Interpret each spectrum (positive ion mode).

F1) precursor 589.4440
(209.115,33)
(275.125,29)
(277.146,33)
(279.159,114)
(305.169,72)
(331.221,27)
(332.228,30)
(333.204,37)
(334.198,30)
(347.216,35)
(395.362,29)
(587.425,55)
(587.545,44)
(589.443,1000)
Best ion formula, uncertain: C36H61O6+. This scan alone may not settle the call. RT 9.3 min.

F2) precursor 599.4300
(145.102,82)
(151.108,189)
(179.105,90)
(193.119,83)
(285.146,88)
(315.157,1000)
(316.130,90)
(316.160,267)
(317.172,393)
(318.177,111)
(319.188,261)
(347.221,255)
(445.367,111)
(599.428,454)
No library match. No confident formula. Low-mass fragments fit 151.108 C5H15N2O3+. RT 9.3 min.

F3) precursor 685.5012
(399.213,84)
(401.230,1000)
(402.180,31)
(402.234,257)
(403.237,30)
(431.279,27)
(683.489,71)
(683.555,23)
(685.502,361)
Best ion formula, uncertain: C40H70NaO7+. Confidence 0.64. RT 9.3 min.

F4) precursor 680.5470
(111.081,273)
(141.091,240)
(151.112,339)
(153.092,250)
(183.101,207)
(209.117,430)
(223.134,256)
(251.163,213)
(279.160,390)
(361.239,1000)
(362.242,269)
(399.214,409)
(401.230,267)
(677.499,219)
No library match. No confident formula. Low-mass fragments fit 151.112 C10H15O+. RT 9.3 min.

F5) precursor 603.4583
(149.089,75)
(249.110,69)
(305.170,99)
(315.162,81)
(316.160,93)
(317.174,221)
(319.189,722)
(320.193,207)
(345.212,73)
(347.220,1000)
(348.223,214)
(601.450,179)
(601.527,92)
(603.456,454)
Best ion formula, uncertain: C37H63O6+. This scan alone may not settle the call. Confidence 0.60. RT 9.3 min.

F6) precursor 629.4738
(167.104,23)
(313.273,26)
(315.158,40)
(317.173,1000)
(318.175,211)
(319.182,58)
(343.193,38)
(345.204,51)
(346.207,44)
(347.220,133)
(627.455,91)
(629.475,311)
Best ion formula, uncertain: C37H66NaO6+. This ion alone may not settle the call. Confidence 0.72. RT 9.4 min.

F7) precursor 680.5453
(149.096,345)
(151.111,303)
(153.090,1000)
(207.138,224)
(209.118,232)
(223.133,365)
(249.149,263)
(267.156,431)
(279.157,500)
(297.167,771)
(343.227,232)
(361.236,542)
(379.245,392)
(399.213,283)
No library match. No confident formula. RT 9.4 min.

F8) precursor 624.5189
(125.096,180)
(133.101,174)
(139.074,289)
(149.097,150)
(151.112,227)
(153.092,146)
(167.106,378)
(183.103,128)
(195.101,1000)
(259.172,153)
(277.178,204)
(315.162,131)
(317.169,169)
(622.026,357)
Fragment formulas: 277.178 C17H25O3+, 195.101 C11H15O3+, 167.106 C10H15O2+, 151.112 C10H15O+. Best ion formula, uncertain: C37H70NO6+. Confidence 0.67. RT 9.4 min.

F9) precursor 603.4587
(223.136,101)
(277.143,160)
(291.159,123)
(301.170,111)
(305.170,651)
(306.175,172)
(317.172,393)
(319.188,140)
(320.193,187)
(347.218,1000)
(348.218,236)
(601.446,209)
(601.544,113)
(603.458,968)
Fragment formulas: 347.218 C19H32NaO4+, 317.172 C17H26NaO4+, 291.159 C17H23O4+, 277.143 C16H21O4+. Best ion formula, uncertain: C35H64NaO6+. RT 9.4 min.

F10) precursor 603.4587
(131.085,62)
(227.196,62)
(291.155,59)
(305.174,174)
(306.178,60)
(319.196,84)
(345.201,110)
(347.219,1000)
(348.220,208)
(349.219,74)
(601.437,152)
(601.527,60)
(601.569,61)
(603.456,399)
Peaks explained: 347.219 C19H32NaO4+, 291.155 C15H24NaO4+, 131.085 C10H11+. Best ion formula, uncertain: C35H64NaO6+. Confidence 0.67. RT 9.4 min.

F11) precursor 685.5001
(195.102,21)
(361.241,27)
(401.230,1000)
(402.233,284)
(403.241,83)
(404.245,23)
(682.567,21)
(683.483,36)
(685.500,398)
Best ion formula, uncertain: C40H70NaO7+. Confidence 0.64. RT 9.5 min.

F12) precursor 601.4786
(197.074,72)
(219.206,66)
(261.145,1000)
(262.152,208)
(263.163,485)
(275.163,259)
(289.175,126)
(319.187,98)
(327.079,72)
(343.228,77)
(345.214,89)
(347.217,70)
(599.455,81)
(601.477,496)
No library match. Formula candidates: C33H65N2O7+ (81% of fragment height). RT 9.7 min.

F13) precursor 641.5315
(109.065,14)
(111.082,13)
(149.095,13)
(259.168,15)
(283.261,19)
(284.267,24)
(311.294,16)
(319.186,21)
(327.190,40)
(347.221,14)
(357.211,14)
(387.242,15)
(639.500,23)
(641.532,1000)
Best ion formula, uncertain: C38H73O7+. This scan alone may not settle the call. RT 9.8 min.

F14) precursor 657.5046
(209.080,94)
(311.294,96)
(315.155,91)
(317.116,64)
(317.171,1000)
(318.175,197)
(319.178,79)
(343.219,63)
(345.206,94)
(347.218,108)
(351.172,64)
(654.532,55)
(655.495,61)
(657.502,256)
Best ion formula, uncertain: C36H74KO7+. This ion alone may not settle the call. Confidence 0.50. RT 9.9 min.

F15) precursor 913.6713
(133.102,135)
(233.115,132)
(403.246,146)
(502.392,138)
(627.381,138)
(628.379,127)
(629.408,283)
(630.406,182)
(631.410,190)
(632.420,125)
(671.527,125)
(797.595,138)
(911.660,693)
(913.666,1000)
Best ion formula, uncertain: C57H94KO6+. This ion alone may not settle the call. RT 9.9 min.

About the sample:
Species: Homo sapiens
MS platform: maXis
Treatment: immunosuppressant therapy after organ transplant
Clinical group: transplant recipients, chronic illness
Side: Left
Extract: methanol 100%
Material: face skin swab
Time: clinic visit
Method: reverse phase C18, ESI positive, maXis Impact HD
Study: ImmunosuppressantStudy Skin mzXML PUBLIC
